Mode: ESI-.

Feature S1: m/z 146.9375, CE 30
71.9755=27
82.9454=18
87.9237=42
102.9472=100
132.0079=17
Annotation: Reads as inorganic or metal-containing ion. Eluted at 15.9 min.

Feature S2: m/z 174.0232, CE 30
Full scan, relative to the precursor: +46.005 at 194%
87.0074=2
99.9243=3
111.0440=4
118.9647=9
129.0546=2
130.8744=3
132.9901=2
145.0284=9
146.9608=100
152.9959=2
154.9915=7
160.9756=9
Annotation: Reads as inorganic or metal-containing ion. Eluted at 15.8 min.

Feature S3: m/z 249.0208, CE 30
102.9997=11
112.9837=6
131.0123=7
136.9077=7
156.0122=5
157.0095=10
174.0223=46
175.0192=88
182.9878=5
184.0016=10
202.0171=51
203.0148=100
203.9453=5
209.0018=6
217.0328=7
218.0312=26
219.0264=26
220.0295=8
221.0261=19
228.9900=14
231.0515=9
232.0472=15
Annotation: Precursor loses CH2O2 to 203.0148, C2H2O3 to 175.0192. Eluted at 16.0 min.

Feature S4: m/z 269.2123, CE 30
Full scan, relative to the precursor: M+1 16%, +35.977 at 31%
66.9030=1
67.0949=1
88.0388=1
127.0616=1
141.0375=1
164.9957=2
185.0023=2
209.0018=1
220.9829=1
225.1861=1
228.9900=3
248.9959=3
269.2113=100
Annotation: Ion formula probably C16H29O3-. This scan alone may not settle the call. Eluted at 16.0 min.

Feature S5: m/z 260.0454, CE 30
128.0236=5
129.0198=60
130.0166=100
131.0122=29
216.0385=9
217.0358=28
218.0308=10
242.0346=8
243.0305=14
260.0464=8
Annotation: Unknown. Eluted at 16.1 min.

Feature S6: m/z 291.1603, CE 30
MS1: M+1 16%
121.0280=49 <C7H5O2->
130.0164=27
131.0122=72
134.0363=51 <C8H6O2-•>
139.1113=28 <C9H15O->
141.1280=85 <C9H17O->
144.0312=18
145.0283=100 <C9H5O2->
147.0082=10
159.0445=11 <C10H7O2->
166.9917=7
186.9991=36
204.9908=6
207.0040=22
217.0358=7
218.0310=8
245.0266=11
247.0582=16
247.1687=6 <C16H23O2- loss of CO2>
250.9942=7
270.9839=10
291.1608=26 <C17H23O4- precursor>
Annotation: Tentatively monoisononyl phthalate, CC(C)CCCCCCOC(=O)c1ccccc1C(=O)O or a related isomer (C17H24O4, [M-H]-). Class: Benzene and substituted derivatives. Eluted at 15.9 min.
Ranked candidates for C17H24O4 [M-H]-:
- monoisononyl phthalate, CC(C)CCCCCCOC(=O)c1ccccc1C(=O)O (23%)
- 2-nonoxycarbonylbenzoic acid, CCCCCCCCCOC(=O)c1ccccc1C(=O)O (17%)
- other (60%)

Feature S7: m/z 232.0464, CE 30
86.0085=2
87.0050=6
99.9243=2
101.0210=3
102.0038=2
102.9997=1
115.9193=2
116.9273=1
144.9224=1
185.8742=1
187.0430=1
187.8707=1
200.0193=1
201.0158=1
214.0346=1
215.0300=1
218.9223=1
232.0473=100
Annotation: Precursor loses H2O to 214.0346, CH4O to 200.0193. Eluted at 16.1 min.

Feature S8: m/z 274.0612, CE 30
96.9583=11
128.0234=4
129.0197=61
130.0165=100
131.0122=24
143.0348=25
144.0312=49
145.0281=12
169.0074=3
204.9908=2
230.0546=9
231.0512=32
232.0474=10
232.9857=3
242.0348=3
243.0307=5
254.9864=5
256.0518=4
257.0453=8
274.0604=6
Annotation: No annotation. Eluted at 16.0 min.

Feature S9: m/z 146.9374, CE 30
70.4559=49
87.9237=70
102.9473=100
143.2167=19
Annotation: Likely iron adduct ion: FeC2H3O4-. Eluted at 16.1 min.

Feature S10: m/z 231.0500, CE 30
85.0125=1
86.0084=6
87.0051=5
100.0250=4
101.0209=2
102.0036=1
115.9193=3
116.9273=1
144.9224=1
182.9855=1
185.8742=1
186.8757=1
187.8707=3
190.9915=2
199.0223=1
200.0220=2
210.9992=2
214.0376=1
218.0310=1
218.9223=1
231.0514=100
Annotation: Reads as inorganic or metal-containing ion. This scan alone may not settle the call. Eluted at 16.1 min.

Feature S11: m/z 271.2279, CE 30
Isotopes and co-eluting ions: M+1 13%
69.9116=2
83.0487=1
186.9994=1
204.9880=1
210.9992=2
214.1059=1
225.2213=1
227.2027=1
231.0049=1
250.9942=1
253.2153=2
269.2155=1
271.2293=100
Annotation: Precursor loses H2O to 253.2153, CH2O2 to 225.2213. Eluted at 16.1 min.

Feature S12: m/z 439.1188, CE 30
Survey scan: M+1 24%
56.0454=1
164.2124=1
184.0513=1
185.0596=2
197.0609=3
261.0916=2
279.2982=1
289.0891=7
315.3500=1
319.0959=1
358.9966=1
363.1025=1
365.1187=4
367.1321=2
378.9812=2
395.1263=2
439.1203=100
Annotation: Candidate ion formulas, none certain: C25H21F2O3S- (score 0.37, explains 71%). Precursor loses CO2 to 395.1263. Eluted at 16.1 min.

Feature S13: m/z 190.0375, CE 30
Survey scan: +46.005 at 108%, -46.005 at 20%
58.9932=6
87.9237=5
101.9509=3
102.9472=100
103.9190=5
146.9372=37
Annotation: Reads as inorganic or metal-containing ion. Eluted at 16.0 min.

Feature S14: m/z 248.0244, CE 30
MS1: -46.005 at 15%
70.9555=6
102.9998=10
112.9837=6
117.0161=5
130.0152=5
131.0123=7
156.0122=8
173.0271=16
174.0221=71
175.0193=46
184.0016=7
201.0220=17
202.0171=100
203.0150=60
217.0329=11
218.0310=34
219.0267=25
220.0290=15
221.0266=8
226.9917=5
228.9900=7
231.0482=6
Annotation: Precursor loses CO to 220.0290, CH2O2 to 202.0171, C2H2O3 to 174.0221. Eluted at 15.8 min.

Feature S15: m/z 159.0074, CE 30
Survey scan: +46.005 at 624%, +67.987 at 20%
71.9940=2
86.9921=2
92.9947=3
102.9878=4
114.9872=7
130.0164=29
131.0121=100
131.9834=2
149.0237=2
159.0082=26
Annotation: C9H3O3-; most likely C9H4O3 as [M-H]-. No structure assigned. Eluted at 15.9 min.

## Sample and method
Source: Homo sapiens
MS platform: Agilent 6545 QTOF
Sample metadata: extract: 80% methanol; material: breast cancer cells; genotype: control (empty vector); strain: MDA-MB-231; chromatography: Reversed phase; Agilent InfityLab Poroshell 120 SB-C18 (100 x 2.1mm, 2.7um)
Project: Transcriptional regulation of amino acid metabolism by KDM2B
